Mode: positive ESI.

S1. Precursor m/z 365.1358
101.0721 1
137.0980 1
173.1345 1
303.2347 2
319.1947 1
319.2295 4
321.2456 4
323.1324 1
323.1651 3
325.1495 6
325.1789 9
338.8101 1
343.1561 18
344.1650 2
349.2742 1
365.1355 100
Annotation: Ion formula probably C20H22NaO5+. A better scan would help confirm this. Eluted at 5.3 min.

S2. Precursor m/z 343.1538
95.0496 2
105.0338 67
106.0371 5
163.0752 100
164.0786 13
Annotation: [M+H]+ of C20H22O5; probably Di(propylene glycol) dibenzoate, CC(COCC(C)OC(=O)c1ccccc1)OC(=O)c1ccccc1 or a near isomer. Eluted at 5.3 min.
Chance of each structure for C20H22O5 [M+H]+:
- Di(propylene glycol) dibenzoate, CC(COCC(C)OC(=O)c1ccccc1)OC(=O)c1ccccc1 (31%)
- 2-(2-benzoyloxypropoxy)propyl benzoate, CC(COC(=O)c1ccccc1)OCC(C)OC(=O)c1ccccc1 (11%)
- 3-(3-benzoyloxypropoxy)propyl benzoate, O=C(OCCCOCCCOC(=O)c1ccccc1)c1ccccc1 (10%)
- 2-(1-benzoyloxypropan-2-yloxy)propyl benzoate, CC(COC(=O)c1ccccc1)OC(C)COC(=O)c1ccccc1 (9%)
- something else (39%)

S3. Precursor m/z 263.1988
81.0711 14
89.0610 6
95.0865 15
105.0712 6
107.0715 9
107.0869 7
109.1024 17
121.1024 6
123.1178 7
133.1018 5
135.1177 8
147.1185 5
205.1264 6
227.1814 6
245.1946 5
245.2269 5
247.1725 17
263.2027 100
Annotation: By mass alone: 123.1178 C9H15+. Eluted at 5.3 min.

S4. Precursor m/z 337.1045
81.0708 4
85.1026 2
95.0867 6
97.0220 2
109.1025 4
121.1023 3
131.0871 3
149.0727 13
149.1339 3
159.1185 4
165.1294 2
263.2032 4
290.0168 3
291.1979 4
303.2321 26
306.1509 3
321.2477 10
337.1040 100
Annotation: Ion formula probably C18H18NaO5+. A better scan would help confirm this. Eluted at 5.3 min.

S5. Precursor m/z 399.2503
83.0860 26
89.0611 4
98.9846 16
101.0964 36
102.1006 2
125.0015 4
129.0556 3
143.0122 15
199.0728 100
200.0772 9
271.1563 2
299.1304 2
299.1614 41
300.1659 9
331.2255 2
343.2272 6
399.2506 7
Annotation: [M+H]+ of C18H39O7P, probably Tri(butoxyethyl)phosphate, CCCCOCCOP(=O)(OCCOCCCC)OCCOCCCC. Eluted at 5.3 min.
Chance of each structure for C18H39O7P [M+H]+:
- Tri(butoxyethyl)phosphate, CCCCOCCOP(=O)(OCCOCCCC)OCCOCCCC (88%)
- something else (12%)

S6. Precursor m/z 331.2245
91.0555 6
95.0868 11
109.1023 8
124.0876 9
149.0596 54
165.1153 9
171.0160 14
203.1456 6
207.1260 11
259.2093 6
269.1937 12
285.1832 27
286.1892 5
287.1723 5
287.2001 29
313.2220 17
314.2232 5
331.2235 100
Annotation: Ion formula probably C19H32NaO3+. Another ion of the same compound would help confirm this. Eluted at 5.3 min.

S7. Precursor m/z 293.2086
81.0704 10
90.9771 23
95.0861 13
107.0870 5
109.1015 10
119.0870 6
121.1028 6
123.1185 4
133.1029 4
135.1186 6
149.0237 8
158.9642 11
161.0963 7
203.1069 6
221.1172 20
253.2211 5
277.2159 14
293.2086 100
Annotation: Ion formula probably C16H30NaO3+. Another ion of the same compound would help confirm this. Eluted at 5.3 min.

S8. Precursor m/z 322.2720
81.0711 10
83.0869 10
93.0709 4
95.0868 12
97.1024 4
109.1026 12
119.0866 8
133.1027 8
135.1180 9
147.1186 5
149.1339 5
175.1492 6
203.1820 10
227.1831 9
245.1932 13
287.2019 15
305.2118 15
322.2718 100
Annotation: Unknown. Eluted at 5.3 min.

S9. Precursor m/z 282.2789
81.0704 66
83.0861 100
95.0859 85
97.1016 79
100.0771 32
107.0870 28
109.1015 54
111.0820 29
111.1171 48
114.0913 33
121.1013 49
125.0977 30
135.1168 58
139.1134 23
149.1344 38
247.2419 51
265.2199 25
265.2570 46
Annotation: Ranked ion formulas (unconfirmed): C18H36NO+ (54% of fragment height). Neutral losses: H2O + NH3 to 247.2419. By mass alone: 97.1016 C7H13+, 95.0859 C7H11+, 83.0861 C6H11+. Eluted at 5.3 min.

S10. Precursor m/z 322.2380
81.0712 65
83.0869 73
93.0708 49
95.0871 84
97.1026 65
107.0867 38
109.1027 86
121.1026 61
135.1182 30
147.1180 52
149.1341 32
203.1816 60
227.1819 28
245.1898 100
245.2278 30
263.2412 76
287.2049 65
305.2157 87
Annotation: By mass alone: 93.0708 C7H9+. Eluted at 5.3 min.

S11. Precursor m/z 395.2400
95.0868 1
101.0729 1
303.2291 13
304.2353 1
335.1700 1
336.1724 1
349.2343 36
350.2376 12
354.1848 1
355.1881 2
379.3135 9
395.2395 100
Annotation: Ion formula probably C20H36NaO6+. Eluted at 5.4 min.

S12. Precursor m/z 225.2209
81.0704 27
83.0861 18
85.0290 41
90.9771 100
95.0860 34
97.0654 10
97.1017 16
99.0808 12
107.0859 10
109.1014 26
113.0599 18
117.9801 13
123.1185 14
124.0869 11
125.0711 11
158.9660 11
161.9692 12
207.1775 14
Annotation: Likely formula C15H28O ([M+H]+, ion C15H29O+). Much of the strong signal is not assigned to this ion. Eluted at 5.3 min.

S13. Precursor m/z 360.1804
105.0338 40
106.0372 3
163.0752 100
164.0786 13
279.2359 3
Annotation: Tentatively Di(propylene glycol) dibenzoate, CC(COCC(C)OC(=O)c1ccccc1)OC(=O)c1ccccc1 (C20H22O5, [M+NH4]+). Eluted at 5.4 min.
Chance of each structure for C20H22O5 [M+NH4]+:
- Di(propylene glycol) dibenzoate, CC(COCC(C)OC(=O)c1ccccc1)OC(=O)c1ccccc1 (53%)
- 2-(2-benzoyloxypropoxy)propyl benzoate, CC(COC(=O)c1ccccc1)OCC(C)OC(=O)c1ccccc1 (14%)
- 2-(1-benzoyloxypropan-2-yloxy)propyl benzoate, CC(COC(=O)c1ccccc1)OC(C)COC(=O)c1ccccc1 (6%)
- 3-(3-benzoyloxypropoxy)propyl benzoate, O=C(OCCCOCCCOC(=O)c1ccccc1)c1ccccc1 (4%)
- something else (23%)

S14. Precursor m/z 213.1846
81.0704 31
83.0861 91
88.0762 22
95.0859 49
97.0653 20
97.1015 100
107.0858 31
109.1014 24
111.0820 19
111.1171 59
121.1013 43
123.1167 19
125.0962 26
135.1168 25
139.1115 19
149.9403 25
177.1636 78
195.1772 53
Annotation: Tentatively delta-Tridecalactone, CCCCCCCCC1CCCC(=O)O1 or a related isomer (C13H24O2, [M+H]+). Eluted at 5.3 min.

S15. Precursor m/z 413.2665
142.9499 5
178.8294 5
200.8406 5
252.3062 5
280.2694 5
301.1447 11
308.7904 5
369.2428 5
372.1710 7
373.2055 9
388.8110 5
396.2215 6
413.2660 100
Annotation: Composition C24H38NaO4+; not identified further. A better scan would help confirm this. Eluted at 5.3 min.

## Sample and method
Source given for the study: drinking fountain
MS platform: Q Exactive
Preparation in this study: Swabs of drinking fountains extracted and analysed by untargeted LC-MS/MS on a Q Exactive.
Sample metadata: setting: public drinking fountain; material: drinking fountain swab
Data set: Wide MS Course Human Habitat Group 5
MassIVE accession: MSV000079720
